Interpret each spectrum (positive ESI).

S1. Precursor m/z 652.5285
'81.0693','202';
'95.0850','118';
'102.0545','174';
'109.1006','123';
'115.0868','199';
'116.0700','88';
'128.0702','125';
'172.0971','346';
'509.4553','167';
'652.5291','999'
Small ions: 128.0702 C6H10NO2+, 116.0700 C5H10NO2+, 115.0868 C5H11N2O+, 109.1006 C8H13+, 102.0545 C4H8NO2+, 95.0850 C7H11+, 81.0693 C6H9+. Eluted at 1277 s.

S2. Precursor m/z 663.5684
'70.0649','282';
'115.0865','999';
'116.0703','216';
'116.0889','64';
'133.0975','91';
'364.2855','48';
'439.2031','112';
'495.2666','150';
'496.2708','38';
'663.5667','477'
C40H75N2O5+; most likely C40H74N2O5 as [M+H]+. No structure assigned. Eluted at 1395 s.
Candidates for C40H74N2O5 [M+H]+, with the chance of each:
  CCCCCCCC=CCCCCCCCC(=O)OC(C=CCCCCCCCC)CCCCCCC(=O)NC(CCCN)C(=O)O 0.08
  CCCCCC=CCC=CCCCCCCCC(=O)OC(CCCCCCCC)CCCCCCCC(=O)NC(CCCN)C(=O)O 0.04
  CCCCCC=CCC=CCCCCCCCCCCCC(=O)OC(CCCCCC)CCCCCC(=O)NC(CCCN)C(=O)O 0.03
  other 0.85
Annotated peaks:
  663.5667 = C40H75N2O5+ precursor
  133.0975 = C5H13N2O2+
  116.0703 = C5H10NO2+
  115.0865 = C5H11N2O+
  70.0649 = C4H8N+

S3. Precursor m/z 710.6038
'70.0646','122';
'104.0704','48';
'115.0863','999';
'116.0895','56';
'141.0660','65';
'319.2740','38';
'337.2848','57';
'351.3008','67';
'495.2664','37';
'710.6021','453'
C41H80N3O6+; most likely C41H79N3O6 as [M+H]+. No structure assigned. Eluted at 1408 s.
Candidates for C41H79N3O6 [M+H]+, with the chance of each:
  CCCCCCCCCCCCCCCC(=O)OC(CCCCCCCCCCCCC)CC(=O)NC(CCCN)C(=O)NCCCC(=O)O (in silico) 0.11
  other 0.89
Annotated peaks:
  710.6021 = C41H80N3O6+ precursor
  351.3008 = C21H39N2O2+
  337.2848 = C20H37N2O2+
  141.0660 = C6H9N2O2+
  115.0863 = C5H11N2O+
  104.0704 = C4H10NO2+
  70.0646 = C4H8N+

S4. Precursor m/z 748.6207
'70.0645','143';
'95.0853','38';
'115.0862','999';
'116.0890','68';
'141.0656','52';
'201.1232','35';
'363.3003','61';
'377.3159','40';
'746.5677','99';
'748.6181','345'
Small ions: 141.0656 C6H9N2O2+, 115.0862 C5H11N2O+, 70.0645 C4H8N+. Eluted at 1365 s.

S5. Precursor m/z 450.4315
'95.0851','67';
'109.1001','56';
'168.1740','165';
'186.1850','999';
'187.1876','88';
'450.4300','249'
The ion is C29H56NO2+. A better scan would help confirm this. Eluted at 1214 s.
Annotated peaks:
  450.4300 = C29H56NO2+ precursor
  186.1850 = C11H24NO+
  168.1740 = C11H22N+
  109.1001 = C8H13+
  95.0851 = C7H11+

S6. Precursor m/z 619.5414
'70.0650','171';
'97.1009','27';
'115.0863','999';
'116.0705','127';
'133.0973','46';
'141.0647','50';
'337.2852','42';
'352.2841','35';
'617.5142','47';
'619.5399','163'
Best ion formula, uncertain: C38H71N2O4+. Another ion of the same compound would help confirm this. Eluted at 1355 s.
Annotated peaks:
  619.5399 = C38H71N2O4+ precursor
  337.2852 = C20H37N2O2+
  141.0647 = C6H9N2O2+
  133.0973 = C5H13N2O2+
  116.0705 = C5H10NO2+
  115.0863 = C5H11N2O+
  70.0650 = C4H8N+

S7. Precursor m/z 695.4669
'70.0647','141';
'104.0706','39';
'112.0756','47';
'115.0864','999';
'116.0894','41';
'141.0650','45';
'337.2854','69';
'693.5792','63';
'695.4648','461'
Small ions: 115.0864 C5H11N2O+, 70.0647 C4H8N+. Eluted at 1308 s.

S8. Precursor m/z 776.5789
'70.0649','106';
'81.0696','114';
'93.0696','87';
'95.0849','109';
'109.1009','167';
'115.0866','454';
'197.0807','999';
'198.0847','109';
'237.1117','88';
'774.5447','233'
Small ions: 115.0866 C5H11N2O+, 109.1009 C8H13+, 95.0849 C7H11+, 93.0696 C7H9+, 81.0696 C6H9+, 70.0649 C4H8N+. Eluted at 1248 s.

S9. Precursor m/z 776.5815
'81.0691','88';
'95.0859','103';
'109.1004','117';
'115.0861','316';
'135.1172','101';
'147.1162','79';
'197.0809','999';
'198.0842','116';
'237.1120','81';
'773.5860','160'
Small ions: 147.1162 C11H15+, 135.1172 C10H15+, 115.0861 C5H11N2O+, 109.1004 C8H13+, 95.0859 C7H11+, 81.0691 C6H9+. Eluted at 1354 s.

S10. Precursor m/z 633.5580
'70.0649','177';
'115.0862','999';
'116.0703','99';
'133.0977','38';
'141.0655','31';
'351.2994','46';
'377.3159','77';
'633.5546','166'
Small ions: 116.0703 C5H10NO2+, 115.0862 C5H11N2O+, 70.0649 C4H8N+. Possible markers: 70.0649 (proline immonium). Candidate ion formulas, none certain: C39H73N2O4+ 0.16. Eluted at 1421 s.

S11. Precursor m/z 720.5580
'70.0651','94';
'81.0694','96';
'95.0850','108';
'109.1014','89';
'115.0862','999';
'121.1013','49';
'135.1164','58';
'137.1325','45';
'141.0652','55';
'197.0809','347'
Small ions: 141.0652 C6H9N2O2+, 135.1164 C10H15+, 115.0862 C5H11N2O+, 109.1014 C8H13+, 95.0850 C7H11+, 81.0694 C6H9+, 70.0651 C4H8N+. Eluted at 1272 s.

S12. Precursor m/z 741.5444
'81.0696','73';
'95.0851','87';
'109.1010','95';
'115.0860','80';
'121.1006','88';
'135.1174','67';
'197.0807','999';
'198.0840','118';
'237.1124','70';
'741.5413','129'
Small ions: 121.1006 C9H13+, 115.0860 C5H11N2O+, 109.1010 C8H13+, 95.0851 C7H11+, 81.0696 C6H9+. Eluted at 1246 s.

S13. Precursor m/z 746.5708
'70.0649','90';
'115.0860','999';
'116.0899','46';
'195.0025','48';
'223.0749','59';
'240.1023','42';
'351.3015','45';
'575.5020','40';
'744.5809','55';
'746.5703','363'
Small ions: 115.0860 C5H11N2O+, 70.0649 C4H8N+. Eluted at 1346 s.

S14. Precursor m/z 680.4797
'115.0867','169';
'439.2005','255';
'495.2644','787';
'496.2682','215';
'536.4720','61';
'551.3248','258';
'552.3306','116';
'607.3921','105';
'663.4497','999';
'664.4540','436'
Likely Tris(2,4-di-tert-butylphenyl)phosphate, CC(C)(C)c1ccc(OP(=O)(Oc2ccc(C(C)(C)C)cc2C(C)(C)C)Oc2ccc(C(C)(C)C)cc2C(C)(C)C)c(C(C)(C)C)c1 (C42H63O4P, [M+NH4]+). Class: Organic phosphoric acids and derivatives. Eluted at 1398 s.
Candidates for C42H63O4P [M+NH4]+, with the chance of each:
  Tris(2,4-di-tert-butylphenyl)phosphate, CC(C)(C)c1ccc(OP(=O)(Oc2ccc(C(C)(C)C)cc2C(C)(C)C)Oc2ccc(C(C)(C)C)cc2C(C)(C)C)c(C(C)(C)C)c1 0.78
  other 0.22
Annotated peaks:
  663.4497 = C42H64O4P+
  551.3248 = C34H48O4P+
  495.2644 = C30H40O4P+
  439.2005 = C26H32O4P+

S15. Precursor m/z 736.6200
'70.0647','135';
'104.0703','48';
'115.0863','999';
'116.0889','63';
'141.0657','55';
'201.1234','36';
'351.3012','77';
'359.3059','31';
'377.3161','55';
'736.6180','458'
Small ions: 141.0657 C6H9N2O2+, 115.0863 C5H11N2O+, 70.0647 C4H8N+. Eluted at 1418 s.

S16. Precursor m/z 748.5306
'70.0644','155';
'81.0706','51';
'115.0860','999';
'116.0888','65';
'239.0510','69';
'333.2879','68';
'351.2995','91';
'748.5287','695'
Small ions: 115.0860 C5H11N2O+, 70.0644 C4H8N+. Possible markers: 70.0644 (proline immonium). Eluted at 1251 s.

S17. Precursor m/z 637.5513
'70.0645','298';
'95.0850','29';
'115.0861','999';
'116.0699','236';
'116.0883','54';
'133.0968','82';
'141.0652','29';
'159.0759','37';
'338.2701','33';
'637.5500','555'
C38H73N2O5+; most likely C38H72N2O5 as [M+H]+. No structure assigned. Class: Carboxylic acids and derivatives. Eluted at 1405 s.
Candidates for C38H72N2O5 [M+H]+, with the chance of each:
  CCCCCCCCC=CCCCCCCCC(=O)OC(CCCCCCC)CCCCCCC(=O)NC(CCCN)C(=O)O 0.12
  CCCCCCC=CCCCCCCCC(=O)OC(CCCCCCCC)CCCCCCCC(=O)NC(CCCN)C(=O)O 0.04
  CCCCCCCCC=CCCCCCCCC(=O)OC(CCCCCCCCCCCC)CC(=O)NC(CCCN)C(=O)O (in silico) 0.04
  CCCCCCCCC=CCCCCCCCCCC(=O)OC(CCCCCC)CCCCCC(=O)NC(CCCN)C(=O)O 0.03
  other 0.77
Annotated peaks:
  637.5500 = C38H73N2O5+ precursor
  133.0968 = C5H13N2O2+
  116.0699 = C5H10NO2+
  115.0861 = C5H11N2O+
  70.0645 = C4H8N+

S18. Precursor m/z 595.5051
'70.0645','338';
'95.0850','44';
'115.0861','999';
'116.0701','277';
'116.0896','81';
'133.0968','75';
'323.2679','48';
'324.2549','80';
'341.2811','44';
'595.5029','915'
C35H67N2O5+; most likely C35H66N2O5 as [M+H]+. No structure assigned. Class: Carboxylic acids and derivatives. Eluted at 1255 s.
Candidates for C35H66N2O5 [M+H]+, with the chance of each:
  CCCCCCC=CCCCCCCCC(=O)OC(CCCCCC)CCCCCCC(=O)NC(CCCN)C(=O)O 0.30
  CCCCC=CCCCCCCCC(=O)OC(CCCCCCCC)CCCCCCC(=O)NC(CCCN)C(=O)O 0.07
  other 0.63
Annotated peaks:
  595.5029 = C35H67N2O5+ precursor
  323.2679 = C19H35N2O2+
  133.0968 = C5H13N2O2+
  116.0701 = C5H10NO2+
  115.0861 = C5H11N2O+
  95.0850 = C7H11+
  70.0645 = C4H8N+

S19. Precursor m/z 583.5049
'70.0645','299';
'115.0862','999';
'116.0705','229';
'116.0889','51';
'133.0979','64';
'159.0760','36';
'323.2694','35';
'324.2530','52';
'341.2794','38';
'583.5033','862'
[M+H]+ of C34H66N2O5; a weak lead is CCCCCCCCCCCCCCC(=O)OC(CCCCCC)CCCCCCC(=O)NC(CCCN)C(=O)O or something close to it. Class: Carboxylic acids and derivatives. Eluted at 1276 s.
Candidates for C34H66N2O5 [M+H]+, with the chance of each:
  CCCCCCCCCCCCCCC(=O)OC(CCCCCC)CCCCCCC(=O)NC(CCCN)C(=O)O 0.15
  CCCCCCCCCCCC(CC(=O)NC(CCCN)C(=O)O)OC(=O)CCCCCCCCCCCC(C)C (in silico) 0.05
  other 0.80
Annotated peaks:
  583.5033 = C34H67N2O5+ precursor
  324.2530 = C19H34NO3+
  116.0705 = C5H10NO2+
  115.0862 = C5H11N2O+
  70.0645 = C4H8N+

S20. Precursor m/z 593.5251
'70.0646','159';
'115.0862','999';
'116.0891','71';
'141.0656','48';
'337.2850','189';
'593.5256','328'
Best ion formula, uncertain: C36H69N2O4+. Eluted at 1352 s.
Candidates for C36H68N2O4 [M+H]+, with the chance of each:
  CCCCCCCCCCCCCCCC(=O)OC(CCCCCCCCCCCC)CC(=O)NC1CCCNC1=O (in silico) 0.12
  other 0.88
Annotated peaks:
  593.5256 = C36H69N2O4+ precursor
  337.2850 = C20H37N2O2+
  141.0656 = C6H9N2O2+
  115.0862 = C5H11N2O+
  70.0646 = C4H8N+

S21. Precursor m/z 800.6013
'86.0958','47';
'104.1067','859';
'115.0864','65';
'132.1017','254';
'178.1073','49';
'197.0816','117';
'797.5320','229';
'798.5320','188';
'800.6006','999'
Best ion formula, uncertain: C48H82NO8+. Eluted at 1311 s.
Annotated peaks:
  800.6006 = C48H82NO8+ precursor
  178.1073 = C7H16NO4+
  132.1017 = C6H14NO2+
  104.1067 = C5H14NO+
  86.0958 = C5H12N+

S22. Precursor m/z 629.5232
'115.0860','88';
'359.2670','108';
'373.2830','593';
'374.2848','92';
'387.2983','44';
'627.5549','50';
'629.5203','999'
Small ions: 115.0860 C5H11N2O+. Candidate ion formulas, none certain: C39H69N2O4+ 0.19. Eluted at 1408 s.

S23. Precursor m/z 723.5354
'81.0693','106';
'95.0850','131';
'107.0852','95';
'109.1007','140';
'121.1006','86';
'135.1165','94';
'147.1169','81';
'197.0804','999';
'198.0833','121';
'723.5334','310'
Small ions: 147.1169 C11H15+, 135.1165 C10H15+, 121.1006 C9H13+, 109.1007 C8H13+, 107.0852 C8H11+, 95.0850 C7H11+, 81.0693 C6H9+. Candidate ion formulas, none certain: C37H75N2O11+ 0.10. Eluted at 1228 s.

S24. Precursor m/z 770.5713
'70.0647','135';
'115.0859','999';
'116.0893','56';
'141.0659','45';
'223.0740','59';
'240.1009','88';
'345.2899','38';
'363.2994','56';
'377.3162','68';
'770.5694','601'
Small ions: 115.0859 C5H11N2O+, 70.0647 C4H8N+. Eluted at 1202 s.

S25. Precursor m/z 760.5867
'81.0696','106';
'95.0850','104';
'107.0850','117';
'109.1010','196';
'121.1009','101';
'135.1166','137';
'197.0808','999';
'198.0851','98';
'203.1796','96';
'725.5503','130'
Best ion formula, uncertain: C49H78NO5+. A better scan would help confirm this. Eluted at 1378 s.
Annotated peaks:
  725.5503 = C49H73O4+
  203.1796 = C15H23+
  197.0808 = C10H13O4+
  135.1166 = C10H15+
  121.1009 = C9H13+
  109.1010 = C8H13+
  107.0850 = C8H11+
  95.0850 = C7H11+
  81.0696 = C6H9+

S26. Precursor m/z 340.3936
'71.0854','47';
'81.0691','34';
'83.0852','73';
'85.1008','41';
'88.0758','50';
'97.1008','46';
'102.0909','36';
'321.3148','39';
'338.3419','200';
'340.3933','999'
Small ions: 102.0909 C5H12NO+, 97.1008 C7H13+, 88.0758 C4H10NO+, 85.1008 C6H13+, 83.0852 C6H11+, 81.0691 C6H9+, 71.0854 C5H11+. Eluted at 1223 s.

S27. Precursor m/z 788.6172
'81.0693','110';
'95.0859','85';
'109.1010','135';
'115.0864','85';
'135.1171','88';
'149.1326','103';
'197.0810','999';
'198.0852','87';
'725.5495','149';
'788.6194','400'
Small ions: 149.1326 C11H17+, 135.1171 C10H15+, 115.0864 C5H11N2O+, 109.1010 C8H13+, 95.0859 C7H11+, 81.0693 C6H9+. Eluted at 1389 s.

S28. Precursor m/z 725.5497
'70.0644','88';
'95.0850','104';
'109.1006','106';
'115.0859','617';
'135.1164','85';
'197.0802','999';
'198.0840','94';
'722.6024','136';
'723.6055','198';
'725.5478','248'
Small ions: 135.1164 C10H15+, 115.0859 C5H11N2O+, 109.1006 C8H13+, 95.0850 C7H11+, 70.0644 C4H8N+. Eluted at 1380 s.

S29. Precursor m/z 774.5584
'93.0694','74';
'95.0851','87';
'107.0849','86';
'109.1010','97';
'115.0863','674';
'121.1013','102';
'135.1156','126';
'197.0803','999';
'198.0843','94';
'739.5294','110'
Small ions: 135.1156 C10H15+, 121.1013 C9H13+, 115.0863 C5H11N2O+, 109.1010 C8H13+, 107.0849 C8H11+, 95.0851 C7H11+, 93.0694 C7H9+. Eluted at 1254 s.

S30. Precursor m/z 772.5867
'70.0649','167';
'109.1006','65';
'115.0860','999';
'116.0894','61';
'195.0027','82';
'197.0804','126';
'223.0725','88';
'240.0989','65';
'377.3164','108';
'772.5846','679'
Small ions: 115.0860 C5H11N2O+, 109.1006 C8H13+, 70.0649 C4H8N+. Possible markers: 70.0649 (proline immonium). Eluted at 1343 s.

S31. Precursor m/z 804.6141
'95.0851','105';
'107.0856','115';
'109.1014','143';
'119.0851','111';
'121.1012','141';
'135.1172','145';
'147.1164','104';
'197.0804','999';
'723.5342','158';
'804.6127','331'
Small ions: 147.1164 C11H15+, 121.1012 C9H13+, 119.0851 C9H11+, 109.1014 C8H13+, 107.0856 C8H11+, 95.0851 C7H11+. Eluted at 1232 s.

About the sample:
Species: Vibrio coralliilyticus
MS platform: impact II
Material: bacterial culture from coral isolate
Extract: dried (lyophilized) material
